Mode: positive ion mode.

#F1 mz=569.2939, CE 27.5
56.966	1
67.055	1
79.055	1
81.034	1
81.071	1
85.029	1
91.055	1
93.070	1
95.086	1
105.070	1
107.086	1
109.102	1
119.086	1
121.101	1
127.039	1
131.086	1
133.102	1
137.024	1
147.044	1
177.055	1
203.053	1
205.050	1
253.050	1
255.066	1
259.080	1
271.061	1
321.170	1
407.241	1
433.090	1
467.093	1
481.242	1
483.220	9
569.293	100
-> Losses from the precursor: C6H10O5 to 407.241. Low-mass fragments fit 133.102 C10H13+, 131.086 C10H11+, 127.039 C6H7O3+, 121.101 C9H13+, 119.086 C9H11+, 105.070 C8H9+, 93.070 C7H9+. No confident formula. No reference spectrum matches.

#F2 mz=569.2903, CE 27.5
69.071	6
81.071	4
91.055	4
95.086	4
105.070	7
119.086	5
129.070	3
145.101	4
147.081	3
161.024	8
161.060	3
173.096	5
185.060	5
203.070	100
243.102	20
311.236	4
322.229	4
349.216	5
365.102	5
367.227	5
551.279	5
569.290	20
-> Ranked ion formulas (unconfirmed): C36H41O6+ (80% of fragment height). Assuming C36H41O6+: peaks explained: 551.279 C36H39O5+, 367.227 C24H31O3+, 365.102 C21H17O6+, 349.216 C24H29O2+, 243.102 C15H15O3+, 203.070 C12H11O3+, 185.060 C12H9O2+, 173.096 C12H13O+, 161.024 C9H5O3+, 145.101 C11H13+, 119.086 C9H11+, 105.070 C8H9+, 91.055 C7H7+, 81.071 C6H9+, 69.071 C5H9+. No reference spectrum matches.

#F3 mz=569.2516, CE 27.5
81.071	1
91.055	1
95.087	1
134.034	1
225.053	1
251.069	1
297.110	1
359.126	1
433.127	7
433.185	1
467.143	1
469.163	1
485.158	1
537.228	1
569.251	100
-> Ranked ion formulas (unconfirmed): C33H38NaO7+ (71% of fragment height). Top candidate: [M+Na]+ of C33H38O7. Assuming C33H38NaO7+: main product ions: 485.158 C27H26NaO7+, 469.163 C27H26NaO6+, 433.127 C23H22NaO7+, 359.126 C21H20NaO4+, 297.110 C16H18NaO4+, 251.069 C14H12NaO3+, 225.053 C12H10NaO3+, 95.087 C7H11+, 91.055 C7H7+, 81.071 C6H9+. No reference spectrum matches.

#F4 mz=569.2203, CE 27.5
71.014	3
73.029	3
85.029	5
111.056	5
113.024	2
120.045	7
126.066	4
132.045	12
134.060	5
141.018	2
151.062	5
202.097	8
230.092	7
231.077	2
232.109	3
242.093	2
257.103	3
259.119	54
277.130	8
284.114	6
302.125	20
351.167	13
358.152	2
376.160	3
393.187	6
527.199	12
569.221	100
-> Low-mass fragments fit 151.062 C6H7N4O+, 126.066 C5H8N3O+, 111.056 C5H7N2O+. Ranked ion formulas (unconfirmed): C23H33N6O11+ (90% of fragment height). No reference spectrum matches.

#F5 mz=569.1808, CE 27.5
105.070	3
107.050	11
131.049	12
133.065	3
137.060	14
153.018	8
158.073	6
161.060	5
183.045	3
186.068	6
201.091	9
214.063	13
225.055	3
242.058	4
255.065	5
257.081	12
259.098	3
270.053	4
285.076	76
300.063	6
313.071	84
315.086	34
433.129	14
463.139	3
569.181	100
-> Ranked ion formulas (unconfirmed): C33H29O9+ (97% of fragment height). Top candidate: [M+H]+ of C33H28O9. Assuming C33H29O9+: assigned ions: 433.129 C25H21O7+, 315.086 C17H15O6+, 313.071 C17H13O6+, 285.076 C16H13O5+, 259.098 C15H15O4+, 257.081 C15H13O4+, 255.065 C15H11O4+, 201.091 C13H13O2+, 161.060 C10H9O2+, 153.018 C7H5O4+, 137.060 C8H9O2+, 131.049 C9H7O+, 107.050 C7H7O+. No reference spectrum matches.

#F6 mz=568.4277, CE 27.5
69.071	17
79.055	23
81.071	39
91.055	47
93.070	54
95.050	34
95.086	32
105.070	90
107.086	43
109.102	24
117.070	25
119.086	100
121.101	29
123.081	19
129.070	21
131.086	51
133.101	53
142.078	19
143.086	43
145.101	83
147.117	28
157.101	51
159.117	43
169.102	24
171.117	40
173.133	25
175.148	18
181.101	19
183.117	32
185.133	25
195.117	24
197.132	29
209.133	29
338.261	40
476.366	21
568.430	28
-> Low-mass fragments fit 173.133 C13H17+, 171.117 C13H15+, 169.102 C13H13+, 159.117 C12H15+, 157.101 C12H13+, 147.117 C11H15+, 145.101 C11H13+, 143.086 C11H11+, 133.101 C10H13+, 131.086 C10H11+, 129.070 C10H9+, 123.081 C8H11O+, 121.101 C9H13+, 119.086 C9H11+, 117.070 C9H9+, 109.102 C8H13+, 107.086 C8H11+, 105.070 C8H9+, 93.070 C7H9+. No confident formula. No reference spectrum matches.

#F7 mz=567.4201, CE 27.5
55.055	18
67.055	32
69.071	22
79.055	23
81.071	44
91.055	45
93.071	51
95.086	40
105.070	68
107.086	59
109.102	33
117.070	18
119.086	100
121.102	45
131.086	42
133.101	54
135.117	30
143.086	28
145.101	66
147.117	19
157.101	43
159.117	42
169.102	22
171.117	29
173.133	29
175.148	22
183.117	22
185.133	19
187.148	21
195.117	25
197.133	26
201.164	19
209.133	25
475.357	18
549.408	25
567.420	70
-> Likely formula C40H54O2 ([M+H]+, ion C40H55O2+). Likely class: Prenol lipids. Confidence 0.84.
Ranked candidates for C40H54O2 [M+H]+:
Diatoxanthin, CC(C#CC1=C(C)CC(O)CC1(C)C)=CC=CC(C)=CC=CC=C(C)C=CC=C(C)C=CC1=C(C)CC(O)CC1(C)C (0.11)
not listed (0.89)
Peaks:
55.055: C4H7+
67.055: C5H7+
69.071: C5H9+
79.055: C6H7+
81.071: C6H9+
91.055: C7H7+
93.071: C7H9+
95.086: C7H11+
105.070: C8H9+
107.086: C8H11+
109.102: C8H13+
117.070: C9H9+
119.086: C9H11+
121.102: C9H13+
131.086: C10H11+
133.101: C10H13+
135.117: C10H15+
143.086: C11H11+
145.101: C11H13+
147.117: C11H15+
157.101: C12H13+
159.117: C12H15+
169.102: C13H13+
171.117: C13H15+
173.133: C13H17+
175.148: C13H19+
183.117: C14H15+
185.133: C14H17+
187.148: C14H19+
195.117: C15H15+
197.133: C15H17+
201.164: C15H21+
209.133: C16H17+
475.357: C33H47O2+ (C7H8 lost)
549.408: C40H53O+ (H2O lost)
567.420: precursor

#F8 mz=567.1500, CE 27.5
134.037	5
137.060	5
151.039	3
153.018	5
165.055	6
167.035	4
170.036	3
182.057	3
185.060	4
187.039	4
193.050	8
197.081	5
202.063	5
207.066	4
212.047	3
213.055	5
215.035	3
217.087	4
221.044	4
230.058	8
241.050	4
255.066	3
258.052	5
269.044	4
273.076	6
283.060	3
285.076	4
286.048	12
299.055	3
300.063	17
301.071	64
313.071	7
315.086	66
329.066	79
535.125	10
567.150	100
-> Best ion formula, uncertain: C29H27O12+. Confidence 0.59.
Peaks:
137.060: C8H9O2+
153.018: C7H5O4+
165.055: C9H9O3+
167.035: C8H7O4+
185.060: C12H9O2+
187.039: C11H7O3+
193.050: C10H9O4+
197.081: C10H13O4+
207.066: C11H11O4+
213.055: C13H9O3+
217.087: C13H13O3+
221.044: C11H9O5+
230.058: C13H10O4+•
241.050: C14H9O4+
269.044: C15H9O5+
273.076: C15H13O5+
285.076: C16H13O5+
286.048: C15H10O6+•
299.055: C16H11O6+
300.063: C16H12O6+•
301.071: C16H13O6+
313.071: C17H13O6+
315.086: C17H15O6+
329.066: C17H13O7+
535.125: C28H23O11+ (CH4O lost)
567.150: precursor

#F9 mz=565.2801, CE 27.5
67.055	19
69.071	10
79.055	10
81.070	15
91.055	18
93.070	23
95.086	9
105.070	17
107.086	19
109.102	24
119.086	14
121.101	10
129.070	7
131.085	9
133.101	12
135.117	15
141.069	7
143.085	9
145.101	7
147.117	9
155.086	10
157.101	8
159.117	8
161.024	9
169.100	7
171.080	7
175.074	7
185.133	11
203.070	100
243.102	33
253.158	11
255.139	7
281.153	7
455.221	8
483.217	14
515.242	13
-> Best ion formula, uncertain: C33H41O8+. Confidence 0.87.
Peaks:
67.055: C5H7+
69.071: C5H9+
79.055: C6H7+
81.070: C6H9+
91.055: C7H7+
93.070: C7H9+
95.086: C7H11+
105.070: C8H9+
107.086: C8H11+
109.102: C8H13+
119.086: C9H11+
121.101: C9H13+
129.070: C10H9+
131.085: C10H11+
133.101: C10H13+
135.117: C10H15+
141.069: C11H9+
143.085: C11H11+
145.101: C11H13+
147.117: C11H15+
155.086: C12H11+
157.101: C12H13+
159.117: C12H15+
161.024: C9H5O3+
171.080: C12H11O+
185.133: C14H17+
203.070: C12H11O3+
243.102: C15H15O3+
253.158: C18H21O+
255.139: C17H19O2+
483.217: C31H31O5+ (C2H10O3 lost)

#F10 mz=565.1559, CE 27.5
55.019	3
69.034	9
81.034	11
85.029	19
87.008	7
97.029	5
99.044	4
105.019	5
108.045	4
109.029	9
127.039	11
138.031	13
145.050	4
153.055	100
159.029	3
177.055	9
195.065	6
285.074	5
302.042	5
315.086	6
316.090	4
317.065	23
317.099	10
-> Likely formula C26H28O14 ([M+H]+, ion C26H29O14+). Confidence 0.86.
Ranked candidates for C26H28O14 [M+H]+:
COc1c(OCO)ccc2c1OC1c3ccc(OC4OC(COC(=O)CC(=O)O)C(O)C(O)C4O)cc3OCC21 (0.39)
COc1ccc(C2COc3cc(OC4OC(COC(=O)CC(=O)O)C(O)C(O)C4O)ccc3C2=O)c(O)c1OC (0.06)
not listed (0.55)
Peaks:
69.034: C4H5O+
81.034: C5H5O+
85.029: C4H5O2+
87.008: C3H3O3+
97.029: C5H5O2+
105.019: C3H5O4+
109.029: C6H5O2+
127.039: C6H7O3+
138.031: C7H6O3+•
145.050: C6H9O4+
153.055: C8H9O3+
177.055: C10H9O3+
195.065: C10H11O4+
315.086: C17H15O6+
317.065: C16H13O7+

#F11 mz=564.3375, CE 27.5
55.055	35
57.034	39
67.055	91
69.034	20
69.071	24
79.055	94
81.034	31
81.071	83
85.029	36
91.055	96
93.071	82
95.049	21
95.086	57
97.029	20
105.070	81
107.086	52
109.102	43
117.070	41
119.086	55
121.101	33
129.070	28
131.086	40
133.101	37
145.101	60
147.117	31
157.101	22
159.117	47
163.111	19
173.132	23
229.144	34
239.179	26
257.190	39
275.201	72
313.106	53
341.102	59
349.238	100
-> Likely formula C27H46O11 ([M+NH4]+, ion C27H50NO11+). Confidence 0.96.
Peaks:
55.055: C4H7+
57.034: C3H5O+
67.055: C5H7+
69.034: C4H5O+
69.071: C5H9+
79.055: C6H7+
81.034: C5H5O+
81.071: C6H9+
85.029: C4H5O2+
91.055: C7H7+
93.071: C7H9+
95.049: C6H7O+
95.086: C7H11+
97.029: C5H5O2+
105.070: C8H9+
107.086: C8H11+
109.102: C8H13+
117.070: C9H9+
119.086: C9H11+
121.101: C9H13+
129.070: C10H9+
131.086: C10H11+
133.101: C10H13+
145.101: C11H13+
147.117: C11H15+
157.101: C12H13+
159.117: C12H15+
163.111: C11H15O+
173.132: C13H17+
229.144: C12H21O4+
239.179: C18H23+
257.190: C18H25O+
275.201: C18H27O2+

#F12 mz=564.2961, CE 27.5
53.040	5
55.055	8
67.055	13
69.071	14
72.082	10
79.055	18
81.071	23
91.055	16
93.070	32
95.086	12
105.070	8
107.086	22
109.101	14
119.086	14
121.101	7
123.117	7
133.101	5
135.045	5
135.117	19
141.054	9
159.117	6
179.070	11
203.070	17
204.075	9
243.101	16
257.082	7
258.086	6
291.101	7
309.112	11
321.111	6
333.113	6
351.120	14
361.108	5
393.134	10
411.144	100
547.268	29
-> Best ion formula, uncertain: C33H42NO7+. Confidence 0.54.
Peaks:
53.040: C4H5+
55.055: C4H7+
67.055: C5H7+
69.071: C5H9+
72.082: C4H10N+
79.055: C6H7+
81.071: C6H9+
91.055: C7H7+
93.070: C7H9+
95.086: C7H11+
105.070: C8H9+
107.086: C8H11+
109.101: C8H13+
119.086: C9H11+
121.101: C9H13+
123.117: C9H15+
133.101: C10H13+
135.045: C8H7O2+
135.117: C10H15+
141.054: C7H9O3+
159.117: C12H15+
179.070: C10H11O3+
203.070: C12H11O3+
243.101: C15H15O3+
257.082: C15H13O4+
309.112: C19H17O4+
333.113: C21H17O4+
361.108: C22H17O5+
393.134: C23H21O6+
411.144: C23H23O7+
547.268: C33H39O7+ (NH3 lost)

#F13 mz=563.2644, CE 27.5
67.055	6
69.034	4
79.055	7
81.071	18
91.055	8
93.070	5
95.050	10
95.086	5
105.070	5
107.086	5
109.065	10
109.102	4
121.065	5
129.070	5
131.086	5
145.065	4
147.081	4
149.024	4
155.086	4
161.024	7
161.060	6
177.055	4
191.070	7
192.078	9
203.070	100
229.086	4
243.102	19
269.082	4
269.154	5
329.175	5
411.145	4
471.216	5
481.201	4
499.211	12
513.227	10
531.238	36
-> Best ion formula, uncertain: C33H39O8+. Confidence 0.59.
Peaks:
67.055: C5H7+
69.034: C4H5O+
79.055: C6H7+
81.071: C6H9+
91.055: C7H7+
93.070: C7H9+
95.050: C6H7O+
95.086: C7H11+
105.070: C8H9+
107.086: C8H11+
109.065: C7H9O+
109.102: C8H13+
121.065: C8H9O+
129.070: C10H9+
131.086: C10H11+
147.081: C10H11O+
149.024: C8H5O3+
155.086: C12H11+
161.024: C9H5O3+
161.060: C10H9O2+
177.055: C10H9O3+
191.070: C11H11O3+
203.070: C12H11O3+
229.086: C14H13O3+
243.102: C15H15O3+
269.082: C16H13O4+
269.154: C18H21O2+
329.175: C20H25O4+
411.145: C23H23O7+
481.201: C31H29O5+ (C2H10O3 lost)
499.211: C31H31O6+ (C2H8O2 lost)
513.227: C32H33O6+ (CH6O2 lost)
531.238: C32H35O7+ (CH4O lost)

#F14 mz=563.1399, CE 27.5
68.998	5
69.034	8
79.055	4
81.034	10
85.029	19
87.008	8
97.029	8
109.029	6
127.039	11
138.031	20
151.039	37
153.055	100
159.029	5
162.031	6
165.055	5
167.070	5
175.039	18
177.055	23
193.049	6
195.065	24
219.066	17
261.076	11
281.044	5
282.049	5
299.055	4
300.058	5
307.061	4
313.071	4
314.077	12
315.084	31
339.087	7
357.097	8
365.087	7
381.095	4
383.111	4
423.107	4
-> Likely formula C26H26O14 ([M+H]+, ion C26H27O14+). Confidence 0.84.
Peaks:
68.998: C3HO2+
69.034: C4H5O+
81.034: C5H5O+
85.029: C4H5O2+
87.008: C3H3O3+
97.029: C5H5O2+
109.029: C6H5O2+
127.039: C6H7O3+
138.031: C7H6O3+•
151.039: C8H7O3+
153.055: C8H9O3+
159.029: C6H7O5+
165.055: C9H9O3+
167.070: C9H11O3+
175.039: C10H7O3+
177.055: C10H9O3+
193.049: C10H9O4+
195.065: C10H11O4+
219.066: C12H11O4+
261.076: C14H13O5+
281.044: C16H9O5+
299.055: C16H11O6+
307.061: C18H11O5+
339.087: C19H15O6+
357.097: C19H17O7+
365.087: C17H17O9+
423.107: C23H19O8+

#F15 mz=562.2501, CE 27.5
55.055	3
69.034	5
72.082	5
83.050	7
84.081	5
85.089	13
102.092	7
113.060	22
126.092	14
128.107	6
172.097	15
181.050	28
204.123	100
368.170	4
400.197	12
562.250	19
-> Losses from the precursor: C6H10O5 to 400.197. Ranked ion formulas (unconfirmed): C25H40NO13+ (71% of fragment height). Assuming C25H40NO13+: peaks explained: 400.197 C19H30NO8+, 204.123 C9H18NO4+, 181.050 C9H9O4+, 172.097 C8H14NO3+, 113.060 C6H9O2+, 83.050 C5H7O+, 69.034 C4H5O+. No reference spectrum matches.

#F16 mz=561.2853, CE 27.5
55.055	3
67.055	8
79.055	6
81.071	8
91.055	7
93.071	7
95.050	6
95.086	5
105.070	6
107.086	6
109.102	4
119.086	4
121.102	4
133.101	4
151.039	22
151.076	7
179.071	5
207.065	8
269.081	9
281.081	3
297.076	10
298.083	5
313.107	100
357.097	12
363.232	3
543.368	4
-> Ranked ion formulas (unconfirmed): C34H41O7+ (72% of fragment height). Top candidate: [M+H]+ of C34H40O7. Assuming C34H41O7+: assigned ions: 357.097 C19H17O7+, 313.107 C18H17O5+, 297.076 C17H13O5+, 269.081 C16H13O4+, 207.065 C11H11O4+, 179.071 C10H11O3+, 151.076 C9H11O2+, 151.039 C8H7O3+, 119.086 C9H11+, 107.086 C8H11+, 105.070 C8H9+, 95.086 C7H11+, 95.050 C6H7O+, 93.071 C7H9+, 91.055 C7H7+, 81.071 C6H9+, 79.055 C6H7+, 67.055 C5H7+. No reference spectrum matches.

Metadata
Study organism: Amorpha fruticosa
Instrument: Q Exactive
Title: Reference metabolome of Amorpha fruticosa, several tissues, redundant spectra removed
